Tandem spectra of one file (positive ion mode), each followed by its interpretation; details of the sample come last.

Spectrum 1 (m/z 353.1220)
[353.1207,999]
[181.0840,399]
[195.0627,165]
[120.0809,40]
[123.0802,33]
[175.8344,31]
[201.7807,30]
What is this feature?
Ion formula probably C15H22NaO8+. This ion alone may not settle the call. (p = 0.58). RT = 1.1 min.
Peak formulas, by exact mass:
- 181.0840 C8H14NaO3+ loss of C7H8O5
- 195.0627 C8H12NaO4+ loss of C7H10O4
- 353.1207 precursor

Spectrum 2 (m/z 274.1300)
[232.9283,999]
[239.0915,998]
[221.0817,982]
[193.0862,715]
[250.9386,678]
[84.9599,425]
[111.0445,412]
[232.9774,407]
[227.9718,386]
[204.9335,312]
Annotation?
Ion formula probably C12H20NO6+. A better scan would help confirm this. (p = 0.62). RT = 1.3 min.
Peak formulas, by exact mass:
- 111.0445 C6H7O2+ loss of C6H13NO4
- 193.0862 C11H13O3+ loss of CH7NO3
- 221.0817 C12H13O4+ loss of 2 H2O + NH3
- 239.0915 C12H15O5+ loss of H2O + NH3

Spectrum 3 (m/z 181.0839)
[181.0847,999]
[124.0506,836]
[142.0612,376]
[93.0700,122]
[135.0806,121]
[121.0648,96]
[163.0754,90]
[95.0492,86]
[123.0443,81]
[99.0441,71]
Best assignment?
Ion formula probably C10H13O3+. RT = 1.1 min

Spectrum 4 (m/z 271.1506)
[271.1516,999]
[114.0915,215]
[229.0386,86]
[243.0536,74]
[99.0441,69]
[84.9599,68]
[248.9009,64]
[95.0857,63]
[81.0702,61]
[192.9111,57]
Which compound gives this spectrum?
Ion formula probably C12H24NaO5+. RT = 1.2 min

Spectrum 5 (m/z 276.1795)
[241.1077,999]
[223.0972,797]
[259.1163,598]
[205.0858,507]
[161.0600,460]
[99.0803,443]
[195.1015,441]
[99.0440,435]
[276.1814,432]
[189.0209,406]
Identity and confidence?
Ion formula probably C13H26NO5+. A better scan would help confirm this. (p = 0.83). RT = 1.2 min.
Peak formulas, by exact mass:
- 99.0440 C5H7O2+ loss of C8H19NO3
- 99.0803 C6H11O+ loss of C7H15NO4
- 195.1015 C11H15O3+ loss of C2H11NO2
- 276.1814 precursor

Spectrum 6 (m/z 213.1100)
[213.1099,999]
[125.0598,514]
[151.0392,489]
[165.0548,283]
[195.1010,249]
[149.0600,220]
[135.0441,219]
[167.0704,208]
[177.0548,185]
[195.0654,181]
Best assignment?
Ion formula probably C9H18NaO4+. The call may need more than this one scan. RT = 1.1 min

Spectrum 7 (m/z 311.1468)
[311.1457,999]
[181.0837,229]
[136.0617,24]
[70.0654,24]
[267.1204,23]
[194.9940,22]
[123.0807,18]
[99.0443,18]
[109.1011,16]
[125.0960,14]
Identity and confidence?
Low-mass fragments fit 136.0617 C5H6N5+, 109.1011 C8H13+, 99.0443 C5H7O2+, 70.0654 C4H8N+. No formula scored well. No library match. RT = 1.2 min

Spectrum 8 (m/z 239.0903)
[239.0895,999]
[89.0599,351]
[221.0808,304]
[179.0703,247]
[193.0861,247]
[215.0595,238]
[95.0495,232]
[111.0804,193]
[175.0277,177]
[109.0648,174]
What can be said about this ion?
Mass differences fit H2O to 221.0808, CH2O2 to 193.0861, C2H4O2 to 179.0703. Low-mass fragments fit 111.0804 C7H11O+, 109.0648 C7H9O+, 95.0495 C6H7O+, 89.0599 C4H9O2+. No formula scored well. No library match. RT = 1.2 min

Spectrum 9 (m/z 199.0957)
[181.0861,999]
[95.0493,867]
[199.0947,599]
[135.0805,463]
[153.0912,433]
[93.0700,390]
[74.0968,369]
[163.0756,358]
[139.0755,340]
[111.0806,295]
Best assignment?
Mass differences fit H2O to 181.0861, 2 H2O to 163.0756, CH2O2 to 153.0912, C2H4O2 to 139.0755. Low-mass fragments fit 111.0806 C7H11O+, 95.0493 C6H7O+, 93.0700 C7H9+. No formula scored well. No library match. RT = 1.3 min

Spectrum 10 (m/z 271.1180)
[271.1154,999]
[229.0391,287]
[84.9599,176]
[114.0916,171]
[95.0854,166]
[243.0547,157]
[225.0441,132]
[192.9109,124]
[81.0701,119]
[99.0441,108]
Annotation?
Mass differences fit C6H8O6 to 95.0854. Low-mass fragments fit 114.0916 C6H12NO+, 99.0441 C5H7O2+, 95.0854 C7H11+, 81.0701 C6H9+. No formula scored well. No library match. RT = 1.2 min

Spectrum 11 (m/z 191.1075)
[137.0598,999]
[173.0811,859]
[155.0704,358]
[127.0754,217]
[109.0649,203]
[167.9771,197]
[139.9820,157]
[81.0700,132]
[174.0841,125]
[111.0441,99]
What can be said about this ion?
C12H15O2+; most likely C12H14O2 as [M+H]+. No structure assigned. RT = 1.2 min

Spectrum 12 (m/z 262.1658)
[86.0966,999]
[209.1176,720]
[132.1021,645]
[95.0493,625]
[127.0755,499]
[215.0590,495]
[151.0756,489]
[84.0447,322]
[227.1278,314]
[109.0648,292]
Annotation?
Ion formula C12H24NO5+; adduct and structure open. A better scan would help confirm this. (p = 0.95). RT = 1.3 min.
Peak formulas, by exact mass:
- 95.0493 C6H7O+ loss of C6H17NO4
- 109.0648 C7H9O+ loss of C5H15NO4
- 127.0755 C7H11O2+ loss of C5H13NO3
- 151.0756 C9H11O2+ loss of C3H13NO3
- 209.1176 C12H17O3+ loss of 2 H2O + NH3
- 227.1278 C12H19O4+ loss of H2O + NH3

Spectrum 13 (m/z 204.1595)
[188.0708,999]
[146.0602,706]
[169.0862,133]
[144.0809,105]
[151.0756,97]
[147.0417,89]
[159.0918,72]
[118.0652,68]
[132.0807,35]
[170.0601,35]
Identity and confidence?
Ion formula probably C10H22NO3+. A better scan would help confirm this. Much of the strong signal is not assigned to this ion. RT = 1.2 min

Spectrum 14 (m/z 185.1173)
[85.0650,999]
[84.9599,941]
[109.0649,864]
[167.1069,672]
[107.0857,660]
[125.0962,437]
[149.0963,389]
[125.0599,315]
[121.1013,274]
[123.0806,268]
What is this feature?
C10H17O3+; most likely C10H16O3 as [M+H]+. No structure assigned. (p = 0.85). RT = 1.2 min.
Peak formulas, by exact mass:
- 85.0650 C5H9O+ loss of C5H8O2
- 107.0857 C8H11+ loss of C2H6O3
- 109.0649 C7H9O+ loss of C3H8O2
- 125.0599 C7H9O2+ loss of C3H8O
- 149.0963 C10H13O+ loss of 2 H2O
- 167.1069 C10H15O2+ loss of H2O

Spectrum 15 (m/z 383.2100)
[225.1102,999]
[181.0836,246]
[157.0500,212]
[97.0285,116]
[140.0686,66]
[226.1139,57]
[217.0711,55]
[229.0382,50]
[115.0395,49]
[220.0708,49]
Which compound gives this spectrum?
Low-mass fragments fit 157.0500 C7H9O4+, 97.0285 C5H5O2+. No formula scored well. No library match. RT = 1.2 min

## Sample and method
Source: Homo sapiens
Acquired on: Q Exactive
Extract: ethanol-water (9:1)
Method: C18 positive ESI, Q Exactive
Material: oral cavity
Clinical group: healthy
Title: Amerindians UrbanizationGradient
Keywords: feces, urine, skin, urban
MassIVE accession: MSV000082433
